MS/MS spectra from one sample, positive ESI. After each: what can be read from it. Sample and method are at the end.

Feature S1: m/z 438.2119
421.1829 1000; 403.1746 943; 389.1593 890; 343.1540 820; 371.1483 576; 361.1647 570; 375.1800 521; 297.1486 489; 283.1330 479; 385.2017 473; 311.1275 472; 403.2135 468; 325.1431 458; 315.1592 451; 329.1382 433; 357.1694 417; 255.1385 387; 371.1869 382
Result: Neutral losses: H2O + NH3 to 403.1746. C22H32NO8+; most likely C22H28O8 as [M+NH4]+. No structure assigned. (p = 0.96). It comes off at 470 s.

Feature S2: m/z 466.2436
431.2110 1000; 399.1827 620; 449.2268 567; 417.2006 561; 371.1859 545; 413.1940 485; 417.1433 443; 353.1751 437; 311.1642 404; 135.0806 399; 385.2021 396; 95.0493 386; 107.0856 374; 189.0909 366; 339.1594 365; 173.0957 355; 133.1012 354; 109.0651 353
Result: The ion is C24H36NO8+. (p = 1.00). It comes off at 471 s.

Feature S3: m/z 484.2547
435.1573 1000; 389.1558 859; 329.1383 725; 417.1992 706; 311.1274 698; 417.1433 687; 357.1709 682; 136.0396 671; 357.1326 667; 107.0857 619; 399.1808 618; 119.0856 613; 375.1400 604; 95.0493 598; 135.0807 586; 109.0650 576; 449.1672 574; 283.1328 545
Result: The ion is C24H38NO9+. (p = 1.00). It comes off at 476 s.

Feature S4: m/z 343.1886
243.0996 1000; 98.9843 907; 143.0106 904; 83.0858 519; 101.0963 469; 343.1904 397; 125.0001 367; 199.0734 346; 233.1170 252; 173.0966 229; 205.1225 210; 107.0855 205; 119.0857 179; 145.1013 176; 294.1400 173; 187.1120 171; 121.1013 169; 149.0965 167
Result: [M+H]+ of C14H31O7P; a weak lead is bis(2-butoxyethyl) 2-hydroxyethyl phosphate, CCCCOCCOP(=O)(OCCO)OCCOCCCC or something close to it. (p = 0.50). It comes off at 483 s.
Ranked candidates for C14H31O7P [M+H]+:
- bis(2-butoxyethyl) 2-hydroxyethyl phosphate, CCCCOCCOP(=O)(OCCO)OCCOCCCC (0.18)
- something else (0.82)

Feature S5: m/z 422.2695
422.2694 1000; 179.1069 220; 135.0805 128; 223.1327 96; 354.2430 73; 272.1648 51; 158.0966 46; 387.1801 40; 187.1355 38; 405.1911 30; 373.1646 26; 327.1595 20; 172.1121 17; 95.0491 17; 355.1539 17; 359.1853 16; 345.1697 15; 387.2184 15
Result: By mass alone: 172.1121 C12H14N+, 158.0966 C11H12N+, 135.0805 C9H11O+. Candidate ion formulas, none certain: C27H36NO3+, score 0.71. Top candidate: [M+H]+ of C27H35NO3. It comes off at 487 s.

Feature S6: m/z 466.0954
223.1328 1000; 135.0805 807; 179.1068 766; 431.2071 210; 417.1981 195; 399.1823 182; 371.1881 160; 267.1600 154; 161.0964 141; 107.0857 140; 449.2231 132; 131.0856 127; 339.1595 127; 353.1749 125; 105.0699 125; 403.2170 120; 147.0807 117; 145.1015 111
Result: By mass alone: 135.0805 C9H11O+, 131.0856 C10H11+, 107.0857 C8H11+. Candidate ion formulas, none certain: C16H24N3O9S2+, score 0.35; C24H20NO7S+, score 0.33; C13H25NO15P+, score 0.30. It comes off at 491 s.

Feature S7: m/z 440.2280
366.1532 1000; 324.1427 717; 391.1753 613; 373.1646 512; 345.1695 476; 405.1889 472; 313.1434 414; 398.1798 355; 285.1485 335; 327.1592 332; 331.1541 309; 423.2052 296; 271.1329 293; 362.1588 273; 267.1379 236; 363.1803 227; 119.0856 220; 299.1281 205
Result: The ion is C22H34NO8+. (p = 1.00). It comes off at 496 s.

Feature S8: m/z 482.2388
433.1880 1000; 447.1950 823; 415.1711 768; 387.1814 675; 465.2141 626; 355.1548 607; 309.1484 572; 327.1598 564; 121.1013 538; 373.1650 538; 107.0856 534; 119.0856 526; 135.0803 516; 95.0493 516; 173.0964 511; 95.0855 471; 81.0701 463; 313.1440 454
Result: The ion is C24H36NO9+. A better scan would help confirm this. (p = 0.97). It comes off at 497 s.

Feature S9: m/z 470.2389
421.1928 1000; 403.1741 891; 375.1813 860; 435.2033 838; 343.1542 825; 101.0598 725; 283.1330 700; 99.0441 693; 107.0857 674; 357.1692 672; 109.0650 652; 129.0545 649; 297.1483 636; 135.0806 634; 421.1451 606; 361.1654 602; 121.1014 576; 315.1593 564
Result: Neutral losses: H2O + NH3 to 435.2033. C23H36NO9+; most likely C23H32O9 as [M+NH4]+. No structure assigned. (p = 0.94). It comes off at 498 s.

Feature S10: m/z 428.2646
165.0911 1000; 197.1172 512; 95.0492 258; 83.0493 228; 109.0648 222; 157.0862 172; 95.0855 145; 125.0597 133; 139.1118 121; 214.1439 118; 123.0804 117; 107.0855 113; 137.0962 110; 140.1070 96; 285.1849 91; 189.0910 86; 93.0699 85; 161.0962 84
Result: C22H38NO7+; most likely C22H37NO7 as [M+H]+. No structure assigned. (p = 0.89). It comes off at 499 s.

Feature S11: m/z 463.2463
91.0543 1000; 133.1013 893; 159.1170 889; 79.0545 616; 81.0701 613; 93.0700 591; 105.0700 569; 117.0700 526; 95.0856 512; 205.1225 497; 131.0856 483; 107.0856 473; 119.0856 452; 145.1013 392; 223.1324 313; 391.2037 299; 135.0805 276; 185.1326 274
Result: By mass alone: 159.1170 C12H15+, 133.1013 C10H13+, 91.0543 C7H7+. Candidate ion formulas, none certain: C22H40O8P+, score 0.55; C29H35O5+, score 0.30; C27H36NaO5+, score 0.09. Top candidate: [M+H]+ of C22H39O8P. It comes off at 501 s.

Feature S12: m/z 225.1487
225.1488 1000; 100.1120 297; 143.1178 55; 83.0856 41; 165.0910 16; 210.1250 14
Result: The ion is C13H21O3+. A better scan would help confirm this. It comes off at 503 s.

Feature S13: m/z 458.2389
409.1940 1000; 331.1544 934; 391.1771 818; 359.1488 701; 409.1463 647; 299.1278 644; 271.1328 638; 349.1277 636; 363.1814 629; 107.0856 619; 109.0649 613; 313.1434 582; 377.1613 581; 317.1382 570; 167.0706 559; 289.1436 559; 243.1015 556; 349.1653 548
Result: C22H36NO9+; most likely C22H32O9 as [M+NH4]+. No structure assigned. (p = 0.94). It comes off at 503 s.

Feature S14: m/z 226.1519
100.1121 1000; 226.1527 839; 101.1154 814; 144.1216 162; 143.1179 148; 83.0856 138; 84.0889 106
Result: The ion is C13H21O3+. The selected precursor is its M+1 isotope peak. It comes off at 504 s.

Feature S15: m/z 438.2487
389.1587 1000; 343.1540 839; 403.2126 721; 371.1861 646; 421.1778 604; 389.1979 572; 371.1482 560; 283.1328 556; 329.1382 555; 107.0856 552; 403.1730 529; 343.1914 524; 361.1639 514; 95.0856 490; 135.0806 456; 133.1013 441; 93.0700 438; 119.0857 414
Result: Neutral losses: H2O + NH3 to 403.2126. C23H36NO7+; most likely C23H32O7 as [M+NH4]+. No structure assigned. (p = 0.96). It comes off at 517 s.

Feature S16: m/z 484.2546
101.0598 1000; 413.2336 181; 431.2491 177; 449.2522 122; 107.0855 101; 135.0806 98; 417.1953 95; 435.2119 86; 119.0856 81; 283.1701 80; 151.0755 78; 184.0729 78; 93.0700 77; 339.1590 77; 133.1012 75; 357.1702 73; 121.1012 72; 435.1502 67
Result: Ion formula probably C24H38NO9+. This ion alone may not settle the call. (p = 0.87). It comes off at 518 s.

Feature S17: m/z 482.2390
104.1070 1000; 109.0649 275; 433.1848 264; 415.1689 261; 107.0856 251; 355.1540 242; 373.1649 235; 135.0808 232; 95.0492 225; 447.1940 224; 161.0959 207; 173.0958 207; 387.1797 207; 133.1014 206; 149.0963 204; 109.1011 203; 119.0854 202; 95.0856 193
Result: The ion is C24H36NO9+. A better scan would help confirm this. (p = 0.96). It comes off at 523 s.

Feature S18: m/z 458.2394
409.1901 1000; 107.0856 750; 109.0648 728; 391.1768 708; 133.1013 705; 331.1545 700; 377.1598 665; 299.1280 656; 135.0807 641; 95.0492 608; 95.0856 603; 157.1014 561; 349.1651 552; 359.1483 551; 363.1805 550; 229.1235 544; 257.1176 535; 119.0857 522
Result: C22H36NO9+; most likely C22H32O9 as [M+NH4]+. No structure assigned. (p = 0.94). It comes off at 524 s.

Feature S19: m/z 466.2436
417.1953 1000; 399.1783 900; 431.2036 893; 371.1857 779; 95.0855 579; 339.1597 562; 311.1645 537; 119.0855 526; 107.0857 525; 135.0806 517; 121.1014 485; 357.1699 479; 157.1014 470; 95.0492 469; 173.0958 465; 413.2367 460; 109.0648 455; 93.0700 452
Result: C24H36NO8+; most likely C24H32O8 as [M+NH4]+. No structure assigned. (p = 0.94). It comes off at 524 s.

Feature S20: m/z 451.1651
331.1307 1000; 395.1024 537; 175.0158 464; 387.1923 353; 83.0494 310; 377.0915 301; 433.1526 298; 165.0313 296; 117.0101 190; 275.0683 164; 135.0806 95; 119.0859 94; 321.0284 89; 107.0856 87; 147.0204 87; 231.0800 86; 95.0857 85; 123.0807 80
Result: Neutral losses: C4H8 to 395.1024. Ion formula probably C19H33O8P2+. (p = 0.61). It comes off at 528 s.

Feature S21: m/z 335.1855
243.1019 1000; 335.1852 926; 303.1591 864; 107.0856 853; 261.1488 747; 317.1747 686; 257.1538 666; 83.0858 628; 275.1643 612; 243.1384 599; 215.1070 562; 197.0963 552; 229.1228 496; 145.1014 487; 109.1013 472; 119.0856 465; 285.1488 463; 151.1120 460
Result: Neutral losses: H2O to 317.1747, CH4O to 303.1591, C2H4O2 to 275.1643. The ion is C19H27O5+. (p = 0.99). It comes off at 529 s.

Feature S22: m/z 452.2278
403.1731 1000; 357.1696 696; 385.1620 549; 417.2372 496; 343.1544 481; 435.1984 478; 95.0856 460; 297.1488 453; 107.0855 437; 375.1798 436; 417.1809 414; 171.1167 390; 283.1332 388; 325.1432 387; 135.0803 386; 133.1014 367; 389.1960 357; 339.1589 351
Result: The ion is C23H34NO8+. (p = 1.00). It comes off at 533 s.

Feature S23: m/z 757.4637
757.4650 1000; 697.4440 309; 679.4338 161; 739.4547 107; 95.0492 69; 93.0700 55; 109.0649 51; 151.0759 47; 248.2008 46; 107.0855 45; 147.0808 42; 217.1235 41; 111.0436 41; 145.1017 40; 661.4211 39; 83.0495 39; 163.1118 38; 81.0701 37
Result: Neutral losses: H2O to 739.4547, C2H4O2 to 697.4440. Ion formula probably C42H65N2O10+. (p = 0.89). It comes off at 534 s.

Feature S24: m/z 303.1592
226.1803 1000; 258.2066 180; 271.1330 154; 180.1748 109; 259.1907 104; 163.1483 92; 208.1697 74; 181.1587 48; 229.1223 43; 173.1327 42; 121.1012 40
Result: Neutral losses: CH4O to 271.1330. The ion is C18H23O4+. A better scan would help confirm this. Much of the strong signal is not assigned to this ion. It comes off at 536 s.

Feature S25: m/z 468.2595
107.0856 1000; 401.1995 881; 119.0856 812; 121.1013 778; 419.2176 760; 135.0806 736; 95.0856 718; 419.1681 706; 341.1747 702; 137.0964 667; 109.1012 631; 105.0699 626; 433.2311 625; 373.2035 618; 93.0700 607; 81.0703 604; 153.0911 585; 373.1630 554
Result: Ion formula probably C24H38NO8+. (p = 0.78). It comes off at 536 s.

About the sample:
Source given for the study: Ocean Environmental Samples
Acquired on: Q Exactive
This injection: method: Q Exactive
Project: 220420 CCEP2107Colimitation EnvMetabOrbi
